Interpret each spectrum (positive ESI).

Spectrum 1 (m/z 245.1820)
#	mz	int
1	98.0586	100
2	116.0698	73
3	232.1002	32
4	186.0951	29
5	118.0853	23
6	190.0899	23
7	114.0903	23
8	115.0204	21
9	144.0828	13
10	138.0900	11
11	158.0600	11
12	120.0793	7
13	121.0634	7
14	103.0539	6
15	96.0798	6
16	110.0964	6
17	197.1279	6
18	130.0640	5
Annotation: Small ions: 110.0964 C7H12N+. No confident formula. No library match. Observed at 99 s.

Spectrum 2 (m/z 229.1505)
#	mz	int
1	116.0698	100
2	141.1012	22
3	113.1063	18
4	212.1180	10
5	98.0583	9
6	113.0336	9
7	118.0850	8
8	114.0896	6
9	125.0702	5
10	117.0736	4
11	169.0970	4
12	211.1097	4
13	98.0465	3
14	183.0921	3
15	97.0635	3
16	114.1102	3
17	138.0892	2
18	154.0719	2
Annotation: Small ions: 118.0850 C5H12NO2+. Formula candidates: C11H21N2O3+, score 0.12. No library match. Observed at 101 s.

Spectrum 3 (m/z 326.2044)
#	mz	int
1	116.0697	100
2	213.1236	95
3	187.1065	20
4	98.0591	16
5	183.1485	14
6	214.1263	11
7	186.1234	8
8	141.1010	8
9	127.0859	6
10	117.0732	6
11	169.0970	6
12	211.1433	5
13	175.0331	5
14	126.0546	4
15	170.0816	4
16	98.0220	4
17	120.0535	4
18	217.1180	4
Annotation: Tentatively Ile-Pro-Pro, CCC(C)C(N)C(=O)N1CCCC1C(=O)N1CCCC1C(=O)O or a related isomer (C16H27N3O4, [M+H]+). Likely class: Polypeptides. Observed at 101 s.
Peak assignments: 98.0591 C5H8NO+; 116.0697 C5H10NO2+; 126.0546 C6H8NO2+; 127.0859 C6H11N2O+ (C10H17NO3 lost); 141.1010 C7H13N2O+ (C9H15NO3 lost); 169.0970 C8H13N2O2+ (C8H15NO2 lost); 183.1485 C10H19N2O+ (C6H9NO3 lost); 186.1234 C8H16N3O2+ (C8H12O2 lost); 187.1065 C8H15N2O3+ (C8H13NO lost); 211.1433 C11H19N2O2+ (C5H9NO2 lost); 213.1236 C10H17N2O3+ (C6H11NO lost)
Chance of each structure for C16H27N3O4 [M+H]+: Ile-Pro-Pro, CCC(C)C(N)C(=O)N1CCCC1C(=O)N1CCCC1C(=O)O (0.38); Leu-Pro-Pro, CC(C)CC(N)C(=O)N1CCCC1C(=O)N1CCCC1C(=O)O (0.30); other (0.32)

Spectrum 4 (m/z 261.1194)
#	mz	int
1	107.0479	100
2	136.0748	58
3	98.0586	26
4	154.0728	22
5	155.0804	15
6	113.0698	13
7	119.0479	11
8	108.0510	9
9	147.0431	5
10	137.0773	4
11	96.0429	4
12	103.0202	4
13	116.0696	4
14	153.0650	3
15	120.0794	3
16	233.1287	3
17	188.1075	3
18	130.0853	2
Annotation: Likely cyclo(tyrosyl-prolyl), O=C1NC(Cc2ccc(O)cc2)C(=O)N2CCCC12 or a close isomer (C14H16N2O3, [M+H]+). Likely class: Carboxylic acids and derivatives. Observed at 103 s.
Peak assignments: 96.0429 C5H6NO+ (C9H11NO2 lost); 98.0586 C5H8NO+ (C9H9NO2 lost); 107.0479 C7H7O+ (C7H10N2O2 lost); 113.0698 C5H9N2O+ (C9H8O2 lost); 119.0479 C8H7O+ (C6H10N2O2 lost); 136.0748 C8H10NO+ (C6H7NO2 lost); 147.0431 C9H7O2+ (C5H10N2O lost); 155.0804 C7H11N2O2+ (C7H6O lost)
Chance of each structure for C14H16N2O3 [M+H]+: cyclo(tyrosyl-prolyl), O=C1NC(Cc2ccc(O)cc2)C(=O)N2CCCC12 (0.87); O=C1NC2CCCN(C2=O)C1Cc1ccc(O)cc1 (0.04); other (0.09)

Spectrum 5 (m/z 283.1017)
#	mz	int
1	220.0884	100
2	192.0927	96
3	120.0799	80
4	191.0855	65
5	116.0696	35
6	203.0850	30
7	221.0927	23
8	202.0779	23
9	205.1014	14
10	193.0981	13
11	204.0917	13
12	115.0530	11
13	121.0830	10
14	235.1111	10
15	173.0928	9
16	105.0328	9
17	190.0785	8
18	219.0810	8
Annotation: The ion is C14H16N2NaO3+. This ion alone may not settle the call. Observed at 103 s.

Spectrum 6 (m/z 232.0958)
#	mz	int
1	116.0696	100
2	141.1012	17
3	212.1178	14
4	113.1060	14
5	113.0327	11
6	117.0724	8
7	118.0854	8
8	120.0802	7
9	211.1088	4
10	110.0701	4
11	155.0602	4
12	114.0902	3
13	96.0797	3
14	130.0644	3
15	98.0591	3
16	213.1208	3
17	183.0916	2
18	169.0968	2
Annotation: Best ion formula, uncertain: C11H15NNaO3+. This ion alone may not settle the call. Observed at 104 s.
Peak assignments: 116.0696 C5H10NO2+ (C6H5NaO lost); 118.0854 C5H12NO2+ (C6H3NaO lost); 120.0802 C8H10N+ (C3H5NaO3 lost)

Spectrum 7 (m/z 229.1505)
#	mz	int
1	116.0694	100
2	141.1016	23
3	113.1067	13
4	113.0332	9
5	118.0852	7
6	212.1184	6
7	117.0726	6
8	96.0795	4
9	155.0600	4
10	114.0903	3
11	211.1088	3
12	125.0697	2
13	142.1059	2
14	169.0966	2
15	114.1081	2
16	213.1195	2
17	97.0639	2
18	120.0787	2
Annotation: Small ions: 118.0852 C5H12NO2+. Formula candidates: C11H21N2O3+, score 0.11. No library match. Observed at 105 s.

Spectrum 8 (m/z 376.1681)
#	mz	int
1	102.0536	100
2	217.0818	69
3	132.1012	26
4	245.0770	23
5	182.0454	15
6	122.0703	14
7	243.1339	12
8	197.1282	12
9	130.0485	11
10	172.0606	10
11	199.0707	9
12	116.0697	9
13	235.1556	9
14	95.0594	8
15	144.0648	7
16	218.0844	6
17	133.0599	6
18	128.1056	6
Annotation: Ion C15H26N3O8+, likely [M+H]+ of C15H25N3O8; structure open. Likely class: Polypeptides. Observed at 106 s.
Peak assignments: 95.0594 C5H7N2+; 102.0536 C4H8NO2+; 116.0697 C5H10NO2+; 122.0703 C6H8N3+; 128.1056 C7H14NO+; 130.0485 C5H8NO3+; 132.1012 C6H14NO2+; 133.0599 C4H9N2O3+; 144.0648 C6H10NO3+; 172.0606 C7H10NO4+; 182.0454 C8H8NO4+ (C7H18N2O4 lost); 197.1282 C10H17N2O2+ (C5H9NO6 lost); 199.0707 C8H11N2O4+ (C7H15NO4 lost); 217.0818 C8H13N2O5+ (C7H13NO3 lost); 243.1339 C11H19N2O4+ (C4H7NO4 lost)
Chance of each structure for C15H25N3O8 [M+H]+: Asp-Glu-Ile, CCC(C)C(NC(=O)C(CCC(=O)O)NC(=O)C(N)CC(=O)O)C(=O)O (0.07); Asp-Glu-Leu, CC(C)CC(NC(=O)C(CCC(=O)O)NC(=O)C(N)CC(=O)O)C(=O)O (0.06); other (0.87)

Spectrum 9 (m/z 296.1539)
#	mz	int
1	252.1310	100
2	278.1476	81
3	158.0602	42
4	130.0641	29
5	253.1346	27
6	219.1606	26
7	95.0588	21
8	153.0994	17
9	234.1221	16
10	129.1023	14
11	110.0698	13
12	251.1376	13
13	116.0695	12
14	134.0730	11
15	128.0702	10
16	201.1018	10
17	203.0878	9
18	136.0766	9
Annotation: Small ions: 116.0695 C5H10NO2+. No confident formula. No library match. Observed at 108 s.

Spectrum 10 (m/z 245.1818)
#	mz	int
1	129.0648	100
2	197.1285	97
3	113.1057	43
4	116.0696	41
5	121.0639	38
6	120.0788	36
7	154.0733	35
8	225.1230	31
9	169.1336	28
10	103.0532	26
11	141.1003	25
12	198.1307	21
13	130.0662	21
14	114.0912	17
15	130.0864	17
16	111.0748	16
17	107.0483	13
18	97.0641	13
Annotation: Small ions: 113.1057 C6H13N2+. Formula candidates: C12H25N2O3+, score 0.15. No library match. Observed at 109 s.

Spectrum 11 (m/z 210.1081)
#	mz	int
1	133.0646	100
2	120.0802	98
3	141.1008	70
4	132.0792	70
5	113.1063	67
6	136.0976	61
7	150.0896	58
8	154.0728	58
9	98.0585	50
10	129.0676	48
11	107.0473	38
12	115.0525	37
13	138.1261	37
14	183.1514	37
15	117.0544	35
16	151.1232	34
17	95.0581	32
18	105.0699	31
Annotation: Small ions: 151.1232 C9H15N2+. No confident formula. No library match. Observed at 111 s.

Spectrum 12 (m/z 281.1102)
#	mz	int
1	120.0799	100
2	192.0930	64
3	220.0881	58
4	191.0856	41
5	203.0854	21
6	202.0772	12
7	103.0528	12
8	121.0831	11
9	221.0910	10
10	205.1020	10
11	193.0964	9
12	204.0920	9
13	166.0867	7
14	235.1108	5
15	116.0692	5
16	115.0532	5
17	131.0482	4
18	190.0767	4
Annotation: Best ion formula, uncertain: C13H17N2O5+. A better scan would help confirm this. Much of the strong signal is not assigned to this ion. Observed at 111 s.

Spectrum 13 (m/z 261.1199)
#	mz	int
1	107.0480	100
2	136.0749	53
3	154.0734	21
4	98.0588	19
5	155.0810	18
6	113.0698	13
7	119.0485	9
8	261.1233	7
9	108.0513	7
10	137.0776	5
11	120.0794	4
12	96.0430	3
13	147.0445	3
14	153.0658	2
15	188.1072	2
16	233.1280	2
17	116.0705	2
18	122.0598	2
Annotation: Likely cyclo(tyrosyl-prolyl), O=C1NC(Cc2ccc(O)cc2)C(=O)N2CCCC12 or a close isomer (C14H16N2O3, [M+H]+). Likely class: Carboxylic acids and derivatives. Observed at 113 s.
Peak assignments: 98.0588 C5H8NO+ (C9H9NO2 lost); 107.0480 C7H7O+ (C7H10N2O2 lost); 113.0698 C5H9N2O+ (C9H8O2 lost); 119.0485 C8H7O+ (C6H10N2O2 lost); 120.0794 C8H10N+ (C6H7NO3 lost); 136.0749 C8H10NO+ (C6H7NO2 lost); 155.0810 C7H11N2O2+ (C7H6O lost); 261.1233 C14H17N2O3+ (precursor)
Chance of each structure for C14H16N2O3 [M+H]+: cyclo(tyrosyl-prolyl), O=C1NC(Cc2ccc(O)cc2)C(=O)N2CCCC12 (0.87); O=C1NC2CCCN(C2=O)C1Cc1ccc(O)cc1 (0.04); other (0.09)

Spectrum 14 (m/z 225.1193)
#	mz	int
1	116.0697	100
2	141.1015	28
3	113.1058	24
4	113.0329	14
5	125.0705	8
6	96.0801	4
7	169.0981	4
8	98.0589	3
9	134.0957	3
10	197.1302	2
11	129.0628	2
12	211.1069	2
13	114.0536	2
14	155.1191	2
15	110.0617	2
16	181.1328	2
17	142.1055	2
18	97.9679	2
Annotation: Formula candidates: C11H17N2O3+, score 0.54. If right, neutral C11H16N2O3, [M+H]+. Assuming C11H17N2O3+: fragment formulas: 141.1015 C7H13N2O+, 125.0705 C6H9N2O+, 116.0697 C5H10NO2+, 113.1058 C6H13N2+, 113.0329 C4H5N2O2+. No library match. Observed at 113 s.

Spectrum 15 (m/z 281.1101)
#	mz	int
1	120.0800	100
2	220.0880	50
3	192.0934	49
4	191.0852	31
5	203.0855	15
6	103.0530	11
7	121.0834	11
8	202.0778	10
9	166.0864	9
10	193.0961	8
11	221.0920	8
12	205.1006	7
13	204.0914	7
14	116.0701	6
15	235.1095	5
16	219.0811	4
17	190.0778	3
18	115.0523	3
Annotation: Best ion formula, uncertain: C13H17N2O5+. A better scan would help confirm this. Much of the strong signal is not assigned to this ion. Observed at 114 s.

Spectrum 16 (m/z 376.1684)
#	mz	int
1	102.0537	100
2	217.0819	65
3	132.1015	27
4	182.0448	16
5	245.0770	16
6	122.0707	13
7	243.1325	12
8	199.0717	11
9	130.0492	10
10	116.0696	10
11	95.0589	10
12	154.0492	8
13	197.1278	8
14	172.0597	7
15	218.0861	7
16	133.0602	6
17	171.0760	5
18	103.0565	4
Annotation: Ion C15H26N3O8+, likely [M+H]+ of C15H25N3O8; structure open. Observed at 115 s.
Peak assignments: 95.0589 C5H7N2+; 102.0537 C4H8NO2+; 116.0696 C5H10NO2+; 122.0707 C6H8N3+; 130.0492 C5H8NO3+; 132.1015 C6H14NO2+; 133.0602 C4H9N2O3+; 154.0492 C7H8NO3+; 171.0760 C7H11N2O3+; 172.0597 C7H10NO4+; 182.0448 C8H8NO4+ (C7H18N2O4 lost); 197.1278 C10H17N2O2+ (C5H9NO6 lost); 199.0717 C8H11N2O4+ (C7H15NO4 lost); 217.0819 C8H13N2O5+ (C7H13NO3 lost); 243.1325 C11H19N2O4+ (C4H7NO4 lost)
Chance of each structure for C15H25N3O8 [M+H]+: Asp-Glu-Ile, CCC(C)C(NC(=O)C(CCC(=O)O)NC(=O)C(N)CC(=O)O)C(=O)O (0.07); Asp-Glu-Leu, CC(C)CC(NC(=O)C(CCC(=O)O)NC(=O)C(N)CC(=O)O)C(=O)O (0.06); other (0.87)

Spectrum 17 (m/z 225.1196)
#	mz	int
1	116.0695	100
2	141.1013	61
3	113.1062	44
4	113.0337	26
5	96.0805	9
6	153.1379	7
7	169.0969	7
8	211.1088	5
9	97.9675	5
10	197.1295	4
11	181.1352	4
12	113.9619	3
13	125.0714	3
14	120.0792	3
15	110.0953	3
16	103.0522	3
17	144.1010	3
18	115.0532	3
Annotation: Best ion formula, uncertain: C11H17N2O3+. A better scan would help confirm this. Observed at 120 s.
Peak assignments: 96.0805 C6H10N+ (C5H7NO3 lost); 113.0337 C4H5N2O2+ (C7H12O lost); 113.1062 C6H13N2+ (C5H4O3 lost); 116.0695 C5H10NO2+ (C6H7NO lost); 141.1013 C7H13N2O+ (C4H4O2 lost); 153.1379 C9H17N2+ (C2O3 lost); 169.0969 C8H13N2O2+ (C3H4O lost); 197.1295 C10H17N2O2+ (CO lost); 211.1088 C10H15N2O3+ (CH2 lost)

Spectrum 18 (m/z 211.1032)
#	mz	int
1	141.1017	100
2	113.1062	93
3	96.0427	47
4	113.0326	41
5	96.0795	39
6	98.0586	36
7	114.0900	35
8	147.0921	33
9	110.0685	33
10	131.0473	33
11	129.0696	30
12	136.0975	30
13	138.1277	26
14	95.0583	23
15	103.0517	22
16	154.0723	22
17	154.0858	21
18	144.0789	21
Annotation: Small ions: 138.1277 C9H16N+, 113.1062 C6H13N2+. No confident formula. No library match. Observed at 121 s.

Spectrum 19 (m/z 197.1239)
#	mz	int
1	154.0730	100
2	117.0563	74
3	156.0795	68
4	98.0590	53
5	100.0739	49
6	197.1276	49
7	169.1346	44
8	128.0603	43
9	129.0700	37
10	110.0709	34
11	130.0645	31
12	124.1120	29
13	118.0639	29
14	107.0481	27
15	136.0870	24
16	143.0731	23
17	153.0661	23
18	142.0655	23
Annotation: Small ions: 124.1120 C8H14N+. No confident formula. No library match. Observed at 122 s.

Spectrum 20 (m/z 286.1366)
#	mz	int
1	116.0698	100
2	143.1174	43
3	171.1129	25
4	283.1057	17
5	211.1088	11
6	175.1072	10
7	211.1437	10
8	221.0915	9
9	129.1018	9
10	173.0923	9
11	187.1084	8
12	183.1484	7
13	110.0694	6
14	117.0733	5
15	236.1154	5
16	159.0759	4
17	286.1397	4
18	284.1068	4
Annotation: Best ion formula, uncertain: C15H21NNaO3+. Observed at 122 s.
Peak assignments: 116.0698 C5H10NO2+ (C10H11NaO lost); 159.0759 C9H12NaO+ (C6H9NO2 lost); 173.0923 C10H14NaO+ (C5H7NO2 lost); 175.1072 C10H16NaO+ (C5H5NO2 lost); 187.1084 C11H16NaO+ (C4H5NO2 lost); 211.1088 C13H16NaO+ (C2H5NO2 lost); 286.1397 C15H21NNaO3+ (precursor)

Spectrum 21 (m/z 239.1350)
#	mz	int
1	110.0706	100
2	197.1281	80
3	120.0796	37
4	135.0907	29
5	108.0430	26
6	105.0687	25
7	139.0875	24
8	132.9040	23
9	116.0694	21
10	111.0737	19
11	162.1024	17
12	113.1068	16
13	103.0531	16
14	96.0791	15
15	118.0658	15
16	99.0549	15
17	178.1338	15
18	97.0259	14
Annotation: Small ions: 116.0694 C5H10NO2+, 113.1068 C6H13N2+. Formula candidates: C12H19N2O3+, score 0.08. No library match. Observed at 123 s.

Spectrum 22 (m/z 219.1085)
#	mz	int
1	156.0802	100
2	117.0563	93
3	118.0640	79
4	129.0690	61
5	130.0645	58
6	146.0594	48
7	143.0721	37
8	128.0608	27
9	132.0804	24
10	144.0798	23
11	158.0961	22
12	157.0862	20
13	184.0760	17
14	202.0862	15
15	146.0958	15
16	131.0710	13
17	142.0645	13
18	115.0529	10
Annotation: Ion C12H15N2O2+, likely [M+H]+ of C12H14N2O2; structure open. Observed at 125 s.
Peak assignments: 115.0529 C9H7+ (C3H8N2O2 lost); 118.0640 C8H8N+ (C4H7NO2 lost); 129.0690 C10H9+ (C2H6N2O2 lost); 130.0645 C9H8N+ (C3H7NO2 lost); 132.0804 C9H10N+ (C3H5NO2 lost); 142.0645 C10H8N+ (C2H7NO2 lost); 144.0798 C10H10N+ (C2H5NO2 lost); 146.0594 C9H8NO+ (C3H7NO lost); 146.0958 C10H12N+ (C2H3NO2 lost); 156.0802 C11H10N+ (CH5NO2 lost); 158.0961 C11H12N+ (CH3NO2 lost); 184.0760 C12H10NO+ (H2O + NH3 lost); 202.0862 C12H12NO2+ (NH3 lost)

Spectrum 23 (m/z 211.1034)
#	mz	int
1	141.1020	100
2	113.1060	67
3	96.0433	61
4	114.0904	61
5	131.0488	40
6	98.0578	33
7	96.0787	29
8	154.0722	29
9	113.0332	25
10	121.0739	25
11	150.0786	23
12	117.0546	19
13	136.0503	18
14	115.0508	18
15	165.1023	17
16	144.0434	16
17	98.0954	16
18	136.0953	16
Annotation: Small ions: 136.0953 C5H14NO3+, 113.1060 C6H13N2+, 98.0954 C6H12N+. No confident formula. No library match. Observed at 126 s.

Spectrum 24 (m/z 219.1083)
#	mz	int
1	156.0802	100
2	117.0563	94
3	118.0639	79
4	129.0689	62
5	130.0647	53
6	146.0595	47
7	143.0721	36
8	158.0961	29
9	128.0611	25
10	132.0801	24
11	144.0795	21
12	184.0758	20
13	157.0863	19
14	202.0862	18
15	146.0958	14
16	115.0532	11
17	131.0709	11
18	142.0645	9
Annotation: Ion C12H15N2O2+, likely [M+H]+ of C12H14N2O2; structure open. Observed at 129 s.
Peak assignments: 115.0532 C9H7+ (C3H8N2O2 lost); 118.0639 C8H8N+ (C4H7NO2 lost); 129.0689 C10H9+ (C2H6N2O2 lost); 130.0647 C9H8N+ (C3H7NO2 lost); 132.0801 C9H10N+ (C3H5NO2 lost); 142.0645 C10H8N+ (C2H7NO2 lost); 144.0795 C10H10N+ (C2H5NO2 lost); 146.0595 C9H8NO+ (C3H7NO lost); 146.0958 C10H12N+ (C2H3NO2 lost); 156.0802 C11H10N+ (CH5NO2 lost); 158.0961 C11H12N+ (CH3NO2 lost); 184.0758 C12H10NO+ (H2O + NH3 lost); 202.0862 C12H12NO2+ (NH3 lost)

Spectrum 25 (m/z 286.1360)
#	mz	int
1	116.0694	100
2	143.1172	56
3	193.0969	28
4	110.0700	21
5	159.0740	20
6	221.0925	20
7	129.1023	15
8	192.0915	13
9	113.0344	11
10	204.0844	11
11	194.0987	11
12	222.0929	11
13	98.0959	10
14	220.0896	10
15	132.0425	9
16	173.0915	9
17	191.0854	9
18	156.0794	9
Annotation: Small ions: 116.0694 C5H10NO2+, 98.0959 C6H12N+. No confident formula. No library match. Observed at 132 s.

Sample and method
Sample origin: Photorhabdus or Xenorhabdus
Mass spectrometer: impact
Preparation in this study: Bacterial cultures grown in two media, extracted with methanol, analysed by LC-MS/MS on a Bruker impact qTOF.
Method: Bruker impact qTOF LC-MS/MS
Material: bacterial culture extract
Extract: methanol
Dataset: PhotoXeno Thai screen
Keywords: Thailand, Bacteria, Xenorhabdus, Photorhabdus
